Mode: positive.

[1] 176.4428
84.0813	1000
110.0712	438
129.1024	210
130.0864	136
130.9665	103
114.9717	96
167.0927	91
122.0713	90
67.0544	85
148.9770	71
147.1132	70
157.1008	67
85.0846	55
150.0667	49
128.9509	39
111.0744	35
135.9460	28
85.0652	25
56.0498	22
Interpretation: Unassigned. The spectrum may be mixed. It comes off at 0.8 min. CE 30.

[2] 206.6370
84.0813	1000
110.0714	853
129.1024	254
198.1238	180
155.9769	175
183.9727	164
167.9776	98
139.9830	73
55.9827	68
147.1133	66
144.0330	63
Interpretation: Not annotated. It comes off at 0.8 min. CE 30.

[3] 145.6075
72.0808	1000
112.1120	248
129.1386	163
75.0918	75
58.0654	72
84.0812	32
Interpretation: No confident match or formula. The spectrum may be mixed. It comes off at 0.8 min. CE 30.

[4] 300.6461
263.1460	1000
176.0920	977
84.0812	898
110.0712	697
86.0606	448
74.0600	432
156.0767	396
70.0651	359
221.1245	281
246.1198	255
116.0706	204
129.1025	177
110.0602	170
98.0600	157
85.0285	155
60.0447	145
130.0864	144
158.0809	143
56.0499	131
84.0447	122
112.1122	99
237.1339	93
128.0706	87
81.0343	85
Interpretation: Small ions: 98.0600 C5H8NO+, 86.0606 C4H8NO+, 85.0285 C4H5O2+, 84.0812 C5H10N+, 84.0447 C4H6NO+, 74.0600 C3H8NO+, 70.0651 C4H8N+, 60.0447 C2H6NO+, 56.0499 C3H6N+. Possible markers: 84.0812 (lysine or pipecolate immonium), 70.0651 (proline immonium). It comes off at 0.8 min. CE 30.

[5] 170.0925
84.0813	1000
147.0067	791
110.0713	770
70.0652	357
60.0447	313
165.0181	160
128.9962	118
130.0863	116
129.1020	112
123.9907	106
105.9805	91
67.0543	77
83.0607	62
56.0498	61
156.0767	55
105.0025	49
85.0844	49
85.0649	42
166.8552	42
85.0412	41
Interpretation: Precursor loses C2H4O2 to 110.0713. Small ions: 156.0767 C6H10N3O2+, 110.0713 C5H8N3+, 84.0813 C5H10N+, 83.0607 C4H7N2+, 70.0652 C4H8N+, 67.0543 C5H7+, 60.0447 C2H6NO+, 56.0498 C3H6N+. Possible markers: 110.0713 (histidine immonium), 84.0813 (lysine or pipecolate immonium), 70.0652 (proline immonium). The spectrum may be mixed. It comes off at 0.8 min. CE 30.

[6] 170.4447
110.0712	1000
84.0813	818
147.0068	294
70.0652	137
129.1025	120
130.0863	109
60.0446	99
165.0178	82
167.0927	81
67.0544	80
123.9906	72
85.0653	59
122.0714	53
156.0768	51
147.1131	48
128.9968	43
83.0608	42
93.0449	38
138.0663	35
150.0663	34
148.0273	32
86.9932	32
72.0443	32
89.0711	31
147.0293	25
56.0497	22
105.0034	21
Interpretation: No annotation. The spectrum may be mixed. It comes off at 0.8 min. CE 30.

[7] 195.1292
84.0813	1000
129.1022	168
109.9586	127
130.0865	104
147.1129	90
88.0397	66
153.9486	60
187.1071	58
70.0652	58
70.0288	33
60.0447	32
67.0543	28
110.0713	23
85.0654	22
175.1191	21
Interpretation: Unknown. The spectrum may be mixed. It comes off at 0.9 min. CE 30.

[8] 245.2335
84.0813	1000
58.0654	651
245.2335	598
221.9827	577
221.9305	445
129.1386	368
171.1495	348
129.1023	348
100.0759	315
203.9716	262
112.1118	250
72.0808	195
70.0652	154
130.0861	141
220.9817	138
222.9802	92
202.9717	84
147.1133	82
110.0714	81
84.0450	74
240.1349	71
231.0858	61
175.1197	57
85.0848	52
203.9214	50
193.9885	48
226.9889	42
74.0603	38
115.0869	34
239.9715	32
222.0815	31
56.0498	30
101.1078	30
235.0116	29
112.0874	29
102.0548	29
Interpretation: Likely formula C12H28N4O ([M+H]+, ion C12H29N4O+). (p = 0.83) The spectrum may be mixed. It comes off at 0.9 min. CE 30.
Candidates for C12H28N4O [M+H]+, with the chance of each: 31% CC(=O)NCCCCNCCCNCCCN; 30% N1-acetylspermine, CC(=O)NCCCNCCCCNCCCN; 6% CC(=O)NCCCNCCCNCCCCN; 33% other
Annotated peaks: 58.0654 C3H8N+; 70.0652 C4H8N+; 72.0808 C4H10N+; 84.0450 C4H6NO+; 84.0813 C5H10N+; 100.0759 C5H10NO+; 110.0714 C5H8N3+; 112.1118 C7H14N+; 129.1023 C6H13N2O+; 129.1386 C7H17N2+; 171.1495 C9H19N2O+ loss of C3H10N2; 245.2335 C12H29N4O+ (precursor)

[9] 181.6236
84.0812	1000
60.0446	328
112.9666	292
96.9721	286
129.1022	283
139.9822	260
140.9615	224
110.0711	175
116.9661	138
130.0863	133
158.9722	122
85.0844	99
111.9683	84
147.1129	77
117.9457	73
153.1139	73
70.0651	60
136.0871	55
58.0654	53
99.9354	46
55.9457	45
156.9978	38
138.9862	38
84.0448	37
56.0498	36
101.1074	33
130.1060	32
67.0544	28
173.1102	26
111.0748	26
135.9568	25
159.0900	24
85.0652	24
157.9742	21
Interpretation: Unassigned. The spectrum may be mixed. It comes off at 0.9 min. CE 30.

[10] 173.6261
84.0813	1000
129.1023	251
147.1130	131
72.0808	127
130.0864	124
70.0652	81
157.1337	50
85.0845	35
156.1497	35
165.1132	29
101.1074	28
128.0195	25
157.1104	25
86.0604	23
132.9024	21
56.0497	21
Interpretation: Unassigned. It comes off at 0.9 min. CE 30.

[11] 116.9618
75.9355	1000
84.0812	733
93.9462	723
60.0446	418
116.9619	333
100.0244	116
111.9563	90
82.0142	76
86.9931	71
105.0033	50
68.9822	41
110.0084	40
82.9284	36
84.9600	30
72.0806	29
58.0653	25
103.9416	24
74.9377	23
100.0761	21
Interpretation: No confident match or formula. It comes off at 0.9 min. CE 30.

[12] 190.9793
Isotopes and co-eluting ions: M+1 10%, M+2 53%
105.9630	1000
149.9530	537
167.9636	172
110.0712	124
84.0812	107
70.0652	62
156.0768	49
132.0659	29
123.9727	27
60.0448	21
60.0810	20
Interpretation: Reads as inorganic or metal-containing ion. (p = 0.80). It comes off at 0.9 min. CE 30.

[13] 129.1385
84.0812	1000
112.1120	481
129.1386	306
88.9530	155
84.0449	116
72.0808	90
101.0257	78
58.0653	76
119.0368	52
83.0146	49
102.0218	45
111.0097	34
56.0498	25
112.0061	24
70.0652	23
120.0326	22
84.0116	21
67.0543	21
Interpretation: Likely formula C7H16N2 ([M+H]+, ion C7H17N2+). (p = 0.77) The spectrum may be mixed. It comes off at 0.9 min. CE 30.
Candidates for C7H16N2 [M+H]+, with the chance of each: 13% 3-pyrrolidin-1-ylpropan-1-amine, NCCCN1CCCC1; 5% 1,5-diazonane, C1CCNCCCNC1; 82% other
Annotated peaks: 58.0653 C3H8N+ loss of C4H9N; 72.0808 C4H10N+ loss of C3H7N; 84.0812 C5H10N+ loss of C2H7N; 112.1120 C7H14N+ loss of NH3; 129.1386 C7H17N2+ (precursor)

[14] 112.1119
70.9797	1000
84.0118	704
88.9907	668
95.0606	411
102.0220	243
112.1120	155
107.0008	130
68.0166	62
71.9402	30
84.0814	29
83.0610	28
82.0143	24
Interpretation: Ion formula C7H14N+; adduct and structure open. This scan alone may not settle the call. Much of the strong signal is not assigned to this ion. The spectrum may be mixed. It comes off at 0.9 min. CE 30.

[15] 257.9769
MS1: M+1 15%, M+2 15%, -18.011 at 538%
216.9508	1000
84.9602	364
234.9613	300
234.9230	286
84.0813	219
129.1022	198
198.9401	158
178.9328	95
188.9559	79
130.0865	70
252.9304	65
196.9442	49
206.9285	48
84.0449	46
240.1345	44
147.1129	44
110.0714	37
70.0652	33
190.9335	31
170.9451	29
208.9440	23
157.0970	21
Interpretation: Reads as inorganic or metal-containing ion. (p = 0.80). It comes off at 0.9 min. CE 30.

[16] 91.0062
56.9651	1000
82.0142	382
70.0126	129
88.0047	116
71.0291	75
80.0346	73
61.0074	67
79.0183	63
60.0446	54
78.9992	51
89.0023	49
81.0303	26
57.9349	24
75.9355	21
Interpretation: Not annotated. The spectrum may be mixed. It comes off at 0.9 min. CE 30.

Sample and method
Instrument: Thermo Q Exactive Orbitrap
Study design: Mouse intestinal contents were profiled by untargeted metabolomics to see how enterotoxigenic Bacteroides fragilis and its toxin BFT change the gut metabolome.
Preparation in this study: Intestinal contents lysed in acetonitrile/methanol/ammonium bicarbonate, proteins precipitated with methanol, dried and reconstituted; RPLC positive mode on Hypersil Gold C18, Q Exactive HF Orbitrap, 30 min gradient.
Run type: pooled QC
Sample: material: Feces; chromatography: Reversed phase; Thermo Hypersil GOLD aQ (100 x 2.1mm,1.9um)
Title: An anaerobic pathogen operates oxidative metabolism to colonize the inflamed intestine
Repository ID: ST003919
